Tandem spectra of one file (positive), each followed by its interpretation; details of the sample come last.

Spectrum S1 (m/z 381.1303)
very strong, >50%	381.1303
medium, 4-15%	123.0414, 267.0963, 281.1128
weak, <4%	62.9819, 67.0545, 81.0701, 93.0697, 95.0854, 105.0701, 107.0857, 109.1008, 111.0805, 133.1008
Tentatively Triptonide, CC(C)C12OC1C1OC13C1(C)CCC4=C(COC4=O)C1CC1OC13C2=O (C20H22O6, [M+Na]+). Estimated probability 0.57. Retention 5.9 min.
Candidates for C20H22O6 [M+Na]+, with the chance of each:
Triptonide, CC(C)C12OC1C1OC13C1(C)CCC4=C(COC4=O)C1CC1OC13C2=O, p=57%
CC(C)C12OC1C13OC1CC1C4=C(CCC1(C)C31OC1C2=O)C(=O)OC4, p=9%
CC(C)C12OC1C1OC13C1(CC(O1)C1C4=C(CCC13C)C(=O)OC4)C2=O, p=7%
CC(C)C12OC1C1OC13C1(C)CCC4=C(C(=O)OC4)C1CC1OC13C2=O, p=4%
none of these, p=23%
Fragment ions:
67.0545: C5H7+
81.0701: C6H9+
93.0697: C7H9+
95.0854: C7H11+
105.0701: C8H9+
107.0857: C8H11+
109.1008: C8H13+
111.0805: C7H11O+
123.0414: C5H8NaO2+
133.1008: C10H13+
381.1303: precursor

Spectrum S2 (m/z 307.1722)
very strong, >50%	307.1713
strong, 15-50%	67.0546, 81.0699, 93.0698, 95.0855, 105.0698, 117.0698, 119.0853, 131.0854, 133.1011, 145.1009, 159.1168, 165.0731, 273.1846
Ion formula probably C18H27O2S+. Estimated probability 0.53. Retention 6.0 min.
Fragment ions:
67.0546: C5H7+
81.0699: C6H9+
93.0698: C7H9+
95.0855: C7H11+
105.0698: C8H9+
117.0698: C9H9+
119.0853: C9H11+
131.0854: C10H11+
133.1011: C10H13+
145.1009: C11H13+
159.1168: C12H15+
165.0731: C10H13S+
273.1846: C18H25O2+ loss of H2S
307.1713: precursor

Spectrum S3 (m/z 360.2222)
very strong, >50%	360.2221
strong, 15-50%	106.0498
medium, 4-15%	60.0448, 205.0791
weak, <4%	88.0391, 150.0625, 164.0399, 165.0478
Ion formula probably C20H32NaO4+. The selected precursor is its M+1 isotope peak. Retention 5.9 min.

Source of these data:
Source given for the study: environmental samples
MS platform: Q Exactive
Preparation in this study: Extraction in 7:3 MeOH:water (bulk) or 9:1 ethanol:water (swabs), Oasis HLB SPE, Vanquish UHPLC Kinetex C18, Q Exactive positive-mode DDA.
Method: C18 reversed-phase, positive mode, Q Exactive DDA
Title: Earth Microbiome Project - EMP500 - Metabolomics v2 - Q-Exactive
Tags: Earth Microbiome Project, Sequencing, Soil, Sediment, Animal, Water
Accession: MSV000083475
